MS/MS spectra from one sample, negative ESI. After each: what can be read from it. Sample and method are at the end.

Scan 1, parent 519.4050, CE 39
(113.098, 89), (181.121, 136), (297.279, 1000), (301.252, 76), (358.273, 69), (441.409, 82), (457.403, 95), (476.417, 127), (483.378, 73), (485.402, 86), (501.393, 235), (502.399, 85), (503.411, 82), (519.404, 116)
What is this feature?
Losses from the precursor: H2O to 501.393. Candidate ion formulas, none certain: C31H56N2O2P- (70% of fragment height). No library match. RT = 601 s

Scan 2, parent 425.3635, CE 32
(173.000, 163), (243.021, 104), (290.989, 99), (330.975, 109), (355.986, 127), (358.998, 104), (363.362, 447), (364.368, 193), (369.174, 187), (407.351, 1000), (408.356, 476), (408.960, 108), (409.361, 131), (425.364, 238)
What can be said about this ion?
Ion C26H49O4-, likely [M-H]- of C26H50O4; structure open. A better scan would help confirm this. (p = 0.77). RT = 609 s.
Peaks: 425.364 = C26H49O4- (precursor); 407.351 = C26H47O3- (loss of H2O); 363.362 = C25H47O- (loss of CH2O3)
Possible structures for C26H50O4 [M-H]- (probability): Hexacosanedioate, O=C(O)CCCCCCCCCCCCCCCCCCCCCCCCC(=O)O (10%); none of these (90%)

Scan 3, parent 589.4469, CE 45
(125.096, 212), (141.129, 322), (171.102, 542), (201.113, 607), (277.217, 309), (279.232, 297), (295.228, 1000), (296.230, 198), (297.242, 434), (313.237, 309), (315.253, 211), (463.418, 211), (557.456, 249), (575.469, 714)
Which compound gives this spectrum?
Best ion formula, uncertain: C36H61O6-. A better scan would help confirm this. RT = 624 s

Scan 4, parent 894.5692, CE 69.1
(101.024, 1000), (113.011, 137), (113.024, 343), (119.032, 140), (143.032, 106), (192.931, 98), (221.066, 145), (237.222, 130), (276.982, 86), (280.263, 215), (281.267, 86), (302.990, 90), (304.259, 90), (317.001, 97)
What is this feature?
By mass alone: 113.024 C5H5O3-, 101.024 C4H5O3-. Commonly read as 113.024 (hexuronic acid or hexose fragment), though other structures fit. No confident formula. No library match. RT = 635 s

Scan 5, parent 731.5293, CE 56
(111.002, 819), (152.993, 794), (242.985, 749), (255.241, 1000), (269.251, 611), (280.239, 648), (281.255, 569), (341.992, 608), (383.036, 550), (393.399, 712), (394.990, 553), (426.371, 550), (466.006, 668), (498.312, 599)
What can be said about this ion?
Best ion formula, uncertain: C39H76N2O8P-. RT = 671 s

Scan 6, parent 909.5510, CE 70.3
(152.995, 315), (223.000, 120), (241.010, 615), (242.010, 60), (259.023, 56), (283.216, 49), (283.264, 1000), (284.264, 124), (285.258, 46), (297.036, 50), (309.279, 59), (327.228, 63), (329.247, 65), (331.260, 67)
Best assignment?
Composition C49H82O13P-; not identified further. RT = 675 s

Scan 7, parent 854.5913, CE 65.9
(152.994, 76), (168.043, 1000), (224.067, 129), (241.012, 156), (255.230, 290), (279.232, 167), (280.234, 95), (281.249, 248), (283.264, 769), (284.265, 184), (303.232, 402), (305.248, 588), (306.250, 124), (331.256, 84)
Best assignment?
Tentatively the lipid PC 38:4 (C46H84NO8P, [M+HCOO]-). (p = 0.58). RT = 688 s.
Peaks: 303.232 = C20H31O2-; 279.232 = C18H31O2-; 255.230 = C16H31O2-; 224.067 = C7H15NO5P-; 168.043 = C4H11NO4P-; 152.994 = C3H6O5P-

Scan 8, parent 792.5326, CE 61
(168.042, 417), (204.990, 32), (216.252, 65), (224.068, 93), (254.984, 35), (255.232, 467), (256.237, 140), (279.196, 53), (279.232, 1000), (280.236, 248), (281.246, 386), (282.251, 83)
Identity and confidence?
Best ion formula, uncertain: C41H79NO11P-. The call may need more than this one scan. (p = 0.60). RT = 759 s.
Peaks: 281.246 = C18H33O2-; 279.232 = C18H31O2-; 255.232 = C16H31O2-; 224.068 = C7H15NO5P-; 168.042 = C4H11NO4P-

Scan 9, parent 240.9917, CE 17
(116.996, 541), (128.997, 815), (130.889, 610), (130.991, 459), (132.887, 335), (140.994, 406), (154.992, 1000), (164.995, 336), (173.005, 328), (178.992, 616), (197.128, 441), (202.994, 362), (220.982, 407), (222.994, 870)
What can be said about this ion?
Losses from the precursor: C3H2O3 to 154.992. No confident formula. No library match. RT = 838 s

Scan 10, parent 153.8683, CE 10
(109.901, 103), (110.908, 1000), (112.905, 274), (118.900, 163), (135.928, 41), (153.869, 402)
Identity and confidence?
Reads as inorganic or metal-containing ion. (p = 0.80). RT = 961 s

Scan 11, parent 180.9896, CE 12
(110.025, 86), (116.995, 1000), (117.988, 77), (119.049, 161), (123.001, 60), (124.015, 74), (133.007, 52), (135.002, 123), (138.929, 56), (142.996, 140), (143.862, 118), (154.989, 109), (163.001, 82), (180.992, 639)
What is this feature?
Candidate ion formulas, none certain: C4H6O6P- (22% of fragment height). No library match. RT = 993 s

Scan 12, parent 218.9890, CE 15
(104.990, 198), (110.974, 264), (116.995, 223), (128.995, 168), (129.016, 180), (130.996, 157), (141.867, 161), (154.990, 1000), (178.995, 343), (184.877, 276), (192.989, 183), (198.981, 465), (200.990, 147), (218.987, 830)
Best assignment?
No confident formula. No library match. RT = 994 s

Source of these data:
Organism: Homo sapiens
Instrument: Agilent 6550 QTOF
Sample: clinical group: unexplained infertility; method: RPLC negative mode; material: follicular fluid; fertility status: UI; sample source: Follicular fluid
Title: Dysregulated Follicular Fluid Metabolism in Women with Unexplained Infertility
